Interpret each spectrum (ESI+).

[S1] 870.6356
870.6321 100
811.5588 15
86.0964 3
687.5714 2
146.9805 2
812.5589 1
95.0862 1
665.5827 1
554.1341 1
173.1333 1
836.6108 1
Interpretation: Probably PC O-42:6, C50H90NO7P, as [M+Na]+. This ion alone may not settle the call. Estimated probability 0.75. Eluted at 49.4 min.
Assigned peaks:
  870.6321: precursor
  811.5588: C47H81NaO7P+ (C3H9N lost)
  687.5714: C47H75O3+
  146.9805: C2H5NaO4P+
  95.0862: C7H11+
  86.0964: C5H12N+

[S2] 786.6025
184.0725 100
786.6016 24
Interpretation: Tentative composition C44H85NO8P+. Likely class: Glycerophospholipids. Estimated probability 0.87. Eluted at 49.7 min.
Assigned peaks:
  786.6016: precursor
  184.0725: C5H15NO4P+

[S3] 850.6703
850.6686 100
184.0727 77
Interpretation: Likely formula C50H92NO7P ([M+H]+, ion C50H93NO7P+). A better scan would help confirm this. Estimated probability 0.73. Eluted at 50.2 min.
Assigned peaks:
  850.6686: precursor
  184.0727: C5H15NO4P+

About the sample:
Source: Homo sapiens
Acquired on: 6545 Q-TOF LC/MS
Dataset: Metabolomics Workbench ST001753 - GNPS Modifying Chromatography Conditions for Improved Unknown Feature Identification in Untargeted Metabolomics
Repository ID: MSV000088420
